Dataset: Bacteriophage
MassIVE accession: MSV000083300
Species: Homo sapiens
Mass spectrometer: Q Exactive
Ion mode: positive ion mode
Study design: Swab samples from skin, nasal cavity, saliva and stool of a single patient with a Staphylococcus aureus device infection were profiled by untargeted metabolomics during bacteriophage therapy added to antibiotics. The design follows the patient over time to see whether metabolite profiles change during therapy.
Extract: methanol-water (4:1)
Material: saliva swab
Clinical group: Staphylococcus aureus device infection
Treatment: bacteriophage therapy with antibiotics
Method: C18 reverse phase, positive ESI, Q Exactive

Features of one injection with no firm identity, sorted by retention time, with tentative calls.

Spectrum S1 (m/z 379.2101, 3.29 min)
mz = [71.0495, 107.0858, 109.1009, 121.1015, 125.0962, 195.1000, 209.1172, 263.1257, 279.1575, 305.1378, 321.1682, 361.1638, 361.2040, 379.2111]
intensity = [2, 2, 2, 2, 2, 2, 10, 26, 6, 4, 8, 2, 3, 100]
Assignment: Small ions: 125.0962 C8H13O+, 121.1015 C9H13+, 109.1009 C8H13+, 107.0858 C8H11+, 71.0495 C4H7O+.

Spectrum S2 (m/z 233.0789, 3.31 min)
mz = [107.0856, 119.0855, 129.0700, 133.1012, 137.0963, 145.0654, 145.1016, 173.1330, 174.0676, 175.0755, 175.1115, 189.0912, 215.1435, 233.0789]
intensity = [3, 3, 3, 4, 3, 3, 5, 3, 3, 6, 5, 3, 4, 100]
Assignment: Tentative composition C11H14NaO4+. A better scan would help confirm this.
Fragment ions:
  107.0856 = C8H11+
  119.0855 = C9H11+
  129.0700 = C10H9+
  137.0963 = C9H13O+ (loss of C2HNaO3)
  145.0654 = C10H9O+ (loss of CH5NaO3)
  174.0676 = C11H10O2+•
  175.0755 = C11H11O2+ (loss of H3NaO2)
  233.0789 = C11H14NaO4+ precursor

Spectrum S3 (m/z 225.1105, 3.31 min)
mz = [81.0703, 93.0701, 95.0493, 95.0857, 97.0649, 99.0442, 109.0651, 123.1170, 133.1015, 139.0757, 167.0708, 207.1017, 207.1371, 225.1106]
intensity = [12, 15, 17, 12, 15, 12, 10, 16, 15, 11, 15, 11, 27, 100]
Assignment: C10H18NaO4+; most likely C10H18O4 as [M+Na]+. No structure assigned.
Chance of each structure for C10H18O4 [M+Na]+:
  Sebacic acid, O=C(O)CCCCCCCCC(=O)O, p=0.11
  other, p=0.89
Fragment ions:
  81.0703 = C6H9+
  93.0701 = C7H9+
  95.0493 = C6H7O+
  95.0857 = C7H11+
  97.0649 = C6H9O+
  99.0442 = C5H7O2+
  109.0651 = C7H9O+
  123.1170 = C9H15+
  133.1015 = C10H13+ (loss of H5NaO4)
  139.0757 = C8H11O2+ (loss of C2H7NaO2)
  225.1106 = C10H18NaO4+ precursor

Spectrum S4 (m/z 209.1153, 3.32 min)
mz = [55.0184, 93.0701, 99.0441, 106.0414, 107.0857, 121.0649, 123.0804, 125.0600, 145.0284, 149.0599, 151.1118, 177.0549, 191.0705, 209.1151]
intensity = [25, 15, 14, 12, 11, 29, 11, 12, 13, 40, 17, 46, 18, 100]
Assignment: Tentative composition C10H18NaO3+. This spectrum alone may not be enough to confirm it.
Fragment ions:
  55.0184 = C3H3O+
  93.0701 = C7H9+
  99.0441 = C5H7O2+
  107.0857 = C8H11+
  121.0649 = C8H9O+ (loss of C2H9NaO2)
  123.0804 = C8H11O+ (loss of C2H7NaO2)
  125.0600 = C7H9O2+ (loss of C3H9NaO)
  151.1118 = C10H15O+ (loss of H3NaO2)
  209.1151 = C10H18NaO3+ precursor

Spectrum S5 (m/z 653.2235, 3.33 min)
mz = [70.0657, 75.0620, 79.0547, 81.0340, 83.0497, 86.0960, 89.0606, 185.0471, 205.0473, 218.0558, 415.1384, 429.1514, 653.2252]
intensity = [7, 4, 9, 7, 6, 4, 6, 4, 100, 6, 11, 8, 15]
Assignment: Small ions: 83.0497 C5H7O+, 81.0340 C5H5O+, 79.0547 C6H7+, 70.0657 C4H8N+.

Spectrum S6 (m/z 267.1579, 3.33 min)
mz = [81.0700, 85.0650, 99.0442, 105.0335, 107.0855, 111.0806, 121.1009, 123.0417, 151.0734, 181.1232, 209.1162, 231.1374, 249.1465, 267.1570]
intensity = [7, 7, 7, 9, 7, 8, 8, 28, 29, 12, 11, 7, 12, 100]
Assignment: Losses from the precursor: H2O to 249.1465, 2 H2O to 231.1374, C6H10O4 to 121.1009. Small ions: 121.1009 C9H13+, 111.0806 C7H11O+, 107.0855 C8H11+, 99.0442 C5H7O2+, 85.0650 C5H9O+, 81.0700 C6H9+.

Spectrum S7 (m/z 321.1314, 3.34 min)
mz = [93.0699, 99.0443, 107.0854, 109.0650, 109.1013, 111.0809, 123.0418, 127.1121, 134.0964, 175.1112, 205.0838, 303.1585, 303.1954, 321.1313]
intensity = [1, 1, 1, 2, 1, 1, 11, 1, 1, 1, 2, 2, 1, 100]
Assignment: Tentative composition C15H22NaO6+.
Fragment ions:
  93.0699 = C7H9+
  99.0443 = C5H7O2+
  107.0854 = C8H11+
  109.0650 = C7H9O+
  109.1013 = C8H13+
  111.0809 = C7H11O+
  123.0418 = C5H8NaO2+
  127.1121 = C8H15O+
  175.1112 = C12H15O+
  205.0838 = C10H14NaO3+
  321.1313 = C15H22NaO6+ precursor

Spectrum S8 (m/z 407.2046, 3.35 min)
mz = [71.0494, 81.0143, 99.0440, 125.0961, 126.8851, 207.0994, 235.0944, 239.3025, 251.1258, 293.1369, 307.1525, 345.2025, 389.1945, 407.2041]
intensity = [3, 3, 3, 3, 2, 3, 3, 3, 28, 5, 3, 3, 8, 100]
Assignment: Tentative composition C20H32NaO7+.
Fragment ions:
  71.0494 = C4H7O+
  99.0440 = C5H7O2+
  125.0961 = C8H13O+
  207.0994 = C10H16NaO3+
  235.0944 = C11H16NaO4+
  251.1258 = C12H20NaO4+
  293.1369 = C14H22NaO5+
  307.1525 = C15H24NaO5+
  389.1945 = C20H30NaO6+ (loss of H2O)
  407.2041 = C20H32NaO7+ precursor

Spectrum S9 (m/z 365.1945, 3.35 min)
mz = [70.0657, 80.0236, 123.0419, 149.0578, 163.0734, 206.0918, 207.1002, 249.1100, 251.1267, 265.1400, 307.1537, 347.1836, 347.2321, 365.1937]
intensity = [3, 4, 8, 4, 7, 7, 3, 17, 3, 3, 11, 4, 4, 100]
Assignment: Losses from the precursor: H2O to 347.1836. Small ions: 70.0657 C4H8N+.

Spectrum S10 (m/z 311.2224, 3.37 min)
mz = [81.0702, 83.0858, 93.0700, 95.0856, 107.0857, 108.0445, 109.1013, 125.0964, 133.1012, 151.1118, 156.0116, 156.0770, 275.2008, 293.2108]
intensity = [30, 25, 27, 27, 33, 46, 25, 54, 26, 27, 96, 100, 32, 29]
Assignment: The ion is C18H31O4+.
Fragment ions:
  81.0702 = C6H9+
  83.0858 = C6H11+
  93.0700 = C7H9+
  95.0856 = C7H11+
  107.0857 = C8H11+
  109.1013 = C8H13+
  125.0964 = C8H13O+
  133.1012 = C10H13+
  151.1118 = C10H15O+
  275.2008 = C18H27O2+ (loss of 2 H2O)
  293.2108 = C18H29O3+ (loss of H2O)

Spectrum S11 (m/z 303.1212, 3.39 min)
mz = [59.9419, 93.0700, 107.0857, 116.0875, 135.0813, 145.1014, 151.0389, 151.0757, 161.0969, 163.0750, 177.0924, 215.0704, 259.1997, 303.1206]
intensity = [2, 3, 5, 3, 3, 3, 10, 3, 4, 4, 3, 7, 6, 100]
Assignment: Tentative composition C15H20NaO5+. A better scan would help confirm this.
Fragment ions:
  93.0700 = C7H9+
  107.0857 = C8H11+
  135.0813 = C9H11O+
  145.1014 = C11H13+
  151.0389 = C8H7O3+
  151.0757 = C9H11O2+
  161.0969 = C11H13O+
  163.0750 = C10H11O2+
  215.0704 = C13H11O3+ (loss of C2H9NaO2)
  303.1206 = C15H20NaO5+ precursor

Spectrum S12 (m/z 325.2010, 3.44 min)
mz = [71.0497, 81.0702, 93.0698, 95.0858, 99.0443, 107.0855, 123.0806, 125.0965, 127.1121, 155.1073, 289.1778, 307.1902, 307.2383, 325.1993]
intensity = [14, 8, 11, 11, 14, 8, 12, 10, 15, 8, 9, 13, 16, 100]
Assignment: C18H29O5+; most likely C18H28O5 as [M+H]+. No structure assigned.
Fragment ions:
  71.0497 = C4H7O+
  81.0702 = C6H9+
  93.0698 = C7H9+
  95.0858 = C7H11+
  99.0443 = C5H7O2+
  107.0855 = C8H11+
  123.0806 = C8H11O+
  125.0965 = C8H13O+
  127.1121 = C8H15O+
  155.1073 = C9H15O2+
  307.1902 = C18H27O4+ (loss of H2O)
  325.1993 = C18H29O5+ precursor

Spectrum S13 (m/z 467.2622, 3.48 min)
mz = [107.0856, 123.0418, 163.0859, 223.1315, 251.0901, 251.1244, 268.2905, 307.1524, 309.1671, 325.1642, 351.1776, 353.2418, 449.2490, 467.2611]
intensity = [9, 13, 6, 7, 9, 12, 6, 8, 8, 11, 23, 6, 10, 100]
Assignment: Small ions: 107.0856 C8H11+.

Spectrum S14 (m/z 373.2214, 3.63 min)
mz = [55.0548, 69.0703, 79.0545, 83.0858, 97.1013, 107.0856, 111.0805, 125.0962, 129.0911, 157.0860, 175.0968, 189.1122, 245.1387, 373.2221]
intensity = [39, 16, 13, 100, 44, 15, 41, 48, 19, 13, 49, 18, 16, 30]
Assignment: Tentative composition C19H33O7+.
Fragment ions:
  55.0548 = C4H7+
  69.0703 = C5H9+
  79.0545 = C6H7+
  83.0858 = C6H11+
  97.1013 = C7H13+
  107.0856 = C8H11+
  111.0805 = C7H11O+
  125.0962 = C8H13O+
  129.0911 = C7H13O2+
  157.0860 = C8H13O3+
  175.0968 = C8H15O4+
  189.1122 = C9H17O4+
  245.1387 = C12H21O5+
  373.2221 = C19H33O7+ precursor

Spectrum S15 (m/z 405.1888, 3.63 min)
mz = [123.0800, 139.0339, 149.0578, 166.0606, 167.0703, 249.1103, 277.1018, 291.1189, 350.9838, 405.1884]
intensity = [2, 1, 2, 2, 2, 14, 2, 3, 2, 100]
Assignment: Tentative composition C20H30NaO7+.
Chance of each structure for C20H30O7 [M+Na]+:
  Botcinin I, CCCCC(=O)C=CC(=O)OC1C(C)OC2(C)C(O)C(C)C(=O)OC2C1C, p=0.22
  CCCC=CC(=O)OC1C(C)C2OC(=O)C(C)C(O)C2(C)OC1(C)C(C)=O (in silico), p=0.03
  other, p=0.75
Fragment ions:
  123.0800 = C8H11O+
  149.0578 = C7H10NaO2+
  167.0703 = C9H11O3+
  249.1103 = C12H18NaO4+
  405.1884 = C20H30NaO7+ precursor

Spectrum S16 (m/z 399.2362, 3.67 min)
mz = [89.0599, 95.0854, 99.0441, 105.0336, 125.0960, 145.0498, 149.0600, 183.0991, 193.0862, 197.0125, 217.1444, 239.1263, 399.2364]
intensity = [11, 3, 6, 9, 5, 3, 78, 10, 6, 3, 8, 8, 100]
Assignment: C19H36NaO7+; most likely C19H36O7 as [M+Na]+. No structure assigned.
Fragment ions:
  89.0599 = C4H9O2+
  95.0854 = C7H11+
  99.0441 = C5H7O2+
  105.0336 = C7H5O+
  125.0960 = C8H13O+
  145.0498 = C6H9O4+
  149.0600 = C9H9O2+
  183.0991 = C8H16NaO3+
  193.0862 = C11H13O3+
  217.1444 = C11H21O4+
  239.1263 = C11H20NaO4+
  399.2364 = C19H36NaO7+ precursor

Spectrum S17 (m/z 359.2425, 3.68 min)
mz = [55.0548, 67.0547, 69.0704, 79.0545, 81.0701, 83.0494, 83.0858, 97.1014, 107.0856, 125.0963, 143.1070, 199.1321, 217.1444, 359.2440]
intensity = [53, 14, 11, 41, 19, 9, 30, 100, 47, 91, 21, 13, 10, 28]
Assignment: Formula candidates: C19H35O6+ (score 0.85, explains 96%). Top candidate: [M+H]+ of C19H34O6. Under C19H35O6+: peaks explained: 217.1444 C11H21O4+, 199.1321 C11H19O3+, 143.1070 C8H15O2+, 125.0963 C8H13O+, 107.0856 C8H11+, 97.1014 C7H13+, 83.0858 C6H11+, 83.0494 C5H7O+, 81.0701 C6H9+, 79.0545 C6H7+, 69.0704 C5H9+, 67.0547 C5H7+, 55.0548 C4H7+.

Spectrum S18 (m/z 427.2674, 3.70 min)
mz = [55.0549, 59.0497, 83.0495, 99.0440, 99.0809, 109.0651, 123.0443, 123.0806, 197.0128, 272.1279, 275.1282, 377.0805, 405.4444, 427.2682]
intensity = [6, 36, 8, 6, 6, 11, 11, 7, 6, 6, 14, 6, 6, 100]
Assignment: Small ions: 123.0806 C8H11O+, 123.0443 C7H7O2+, 109.0651 C7H9O+, 99.0809 C6H11O+, 99.0440 C5H7O2+, 83.0495 C5H7O+, 59.0497 C3H7O+, 55.0549 C4H7+.

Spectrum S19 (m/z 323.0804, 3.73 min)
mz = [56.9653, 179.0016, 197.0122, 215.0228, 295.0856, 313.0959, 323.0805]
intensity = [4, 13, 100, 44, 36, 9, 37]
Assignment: Reads as metal adduct ion.

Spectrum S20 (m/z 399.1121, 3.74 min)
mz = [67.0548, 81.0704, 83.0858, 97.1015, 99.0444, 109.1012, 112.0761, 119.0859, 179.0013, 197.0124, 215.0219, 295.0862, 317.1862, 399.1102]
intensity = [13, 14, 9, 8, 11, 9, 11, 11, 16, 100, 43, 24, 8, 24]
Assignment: Small ions: 119.0859 C9H11+, 112.0761 C6H10NO+, 109.1012 C8H13+, 99.0444 C5H7O2+, 97.1015 C7H13+, 83.0858 C6H11+, 81.0704 C6H9+, 67.0548 C5H7+.

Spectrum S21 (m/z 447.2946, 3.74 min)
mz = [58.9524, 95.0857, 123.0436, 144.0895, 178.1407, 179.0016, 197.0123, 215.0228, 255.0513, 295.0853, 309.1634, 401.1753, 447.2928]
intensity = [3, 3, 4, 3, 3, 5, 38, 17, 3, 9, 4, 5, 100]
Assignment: Tentative composition C21H44NaO8+. This ion alone may not settle the call.

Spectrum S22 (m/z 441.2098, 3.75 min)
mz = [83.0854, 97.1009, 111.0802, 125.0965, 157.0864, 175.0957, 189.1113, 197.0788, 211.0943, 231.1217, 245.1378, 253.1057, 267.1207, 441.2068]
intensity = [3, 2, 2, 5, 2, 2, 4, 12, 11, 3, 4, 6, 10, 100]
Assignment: Small ions: 157.0864 C8H13O3+, 125.0965 C8H13O+, 111.0802 C7H11O+, 97.1009 C7H13+, 83.0854 C6H11+.

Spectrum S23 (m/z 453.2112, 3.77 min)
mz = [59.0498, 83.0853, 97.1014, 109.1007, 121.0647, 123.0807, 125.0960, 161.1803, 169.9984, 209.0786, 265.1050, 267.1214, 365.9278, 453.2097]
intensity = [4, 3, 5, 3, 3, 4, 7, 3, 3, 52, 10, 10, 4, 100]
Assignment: C21H34NaO9+; most likely C21H34O9 as [M+Na]+. No structure assigned.
Fragment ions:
  59.0498 = C3H7O+
  83.0853 = C6H11+
  97.1014 = C7H13+
  109.1007 = C8H13+
  121.0647 = C8H9O+
  123.0807 = C8H11O+
  125.0960 = C8H13O+
  209.0786 = C9H14NaO4+
  265.1050 = C12H18NaO5+
  267.1214 = C12H20NaO5+
  453.2097 = C21H34NaO9+ precursor

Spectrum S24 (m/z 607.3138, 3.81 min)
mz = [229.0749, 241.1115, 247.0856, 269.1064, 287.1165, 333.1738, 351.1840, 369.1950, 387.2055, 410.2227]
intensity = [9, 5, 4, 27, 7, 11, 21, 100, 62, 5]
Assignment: C33H43N4O7+; most likely C33H42N4O7 as [M+H]+. No structure assigned. Likely class: Tetrapyrroles and derivatives. A better scan would help confirm this.
Fragment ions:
  333.1738 = C22H23NO2+•
  351.1840 = C22H25NO3+•
  369.1950 = C22H27NO4+•
  387.2055 = C22H29NO5+•
  410.2227 = C27H28N3O+

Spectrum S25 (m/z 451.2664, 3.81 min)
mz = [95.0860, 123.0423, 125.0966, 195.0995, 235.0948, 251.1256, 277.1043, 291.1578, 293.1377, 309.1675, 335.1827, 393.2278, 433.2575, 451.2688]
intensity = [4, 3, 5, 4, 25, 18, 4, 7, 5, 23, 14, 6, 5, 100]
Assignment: C23H40NaO7+; most likely C23H40O7 as [M+Na]+. No structure assigned.
Fragment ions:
  95.0860 = C7H11+
  123.0423 = C5H8NaO2+
  125.0966 = C8H13O+
  195.0995 = C9H16NaO3+
  235.0948 = C11H16NaO4+
  251.1256 = C12H20NaO4+
  277.1043 = C13H18NaO5+
  291.1578 = C15H24NaO4+
  309.1675 = C15H26NaO5+
  335.1827 = C17H28NaO5+
  433.2575 = C23H38NaO6+ (loss of H2O)
  451.2688 = C23H40NaO7+ precursor

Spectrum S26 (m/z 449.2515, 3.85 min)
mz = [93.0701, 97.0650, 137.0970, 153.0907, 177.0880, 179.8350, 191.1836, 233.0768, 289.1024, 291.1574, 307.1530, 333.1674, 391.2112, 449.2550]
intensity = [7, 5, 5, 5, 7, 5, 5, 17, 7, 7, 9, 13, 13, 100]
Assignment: Small ions: 97.0650 C6H9O+, 93.0701 C7H9+.

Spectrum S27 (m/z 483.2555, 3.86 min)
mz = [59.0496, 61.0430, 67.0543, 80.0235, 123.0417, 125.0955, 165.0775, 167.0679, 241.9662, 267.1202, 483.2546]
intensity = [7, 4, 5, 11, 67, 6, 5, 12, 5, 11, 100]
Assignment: Small ions: 67.0543 C5H7+, 59.0496 C3H7O+.

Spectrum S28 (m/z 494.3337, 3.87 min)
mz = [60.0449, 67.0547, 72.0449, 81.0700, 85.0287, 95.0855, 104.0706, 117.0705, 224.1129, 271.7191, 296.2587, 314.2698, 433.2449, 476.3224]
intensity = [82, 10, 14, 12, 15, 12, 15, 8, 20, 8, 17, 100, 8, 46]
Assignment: C24H48NO9+; most likely C24H47NO9 as [M+H]+. No structure assigned.
Fragment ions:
  60.0449 = C2H6NO+
  67.0547 = C5H7+
  72.0449 = C3H6NO+
  81.0700 = C6H9+
  85.0287 = C4H5O2+
  95.0855 = C7H11+
  104.0706 = C4H10NO2+
  117.0705 = C9H9+
  224.1129 = C8H18NO6+
  296.2587 = C18H34NO2+
  314.2698 = C18H36NO3+
  476.3224 = C24H46NO8+ (loss of H2O)

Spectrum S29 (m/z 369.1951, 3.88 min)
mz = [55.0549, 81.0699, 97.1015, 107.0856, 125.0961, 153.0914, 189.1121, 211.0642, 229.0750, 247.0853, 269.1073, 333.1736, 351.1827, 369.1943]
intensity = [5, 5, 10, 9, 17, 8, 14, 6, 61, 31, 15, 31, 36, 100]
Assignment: Losses from the precursor: 2 H2O to 333.1736. Small ions: 153.0914 C9H13O2+, 125.0961 C8H13O+, 107.0856 C8H11+, 97.1015 C7H13+, 81.0699 C6H9+, 55.0549 C4H7+.
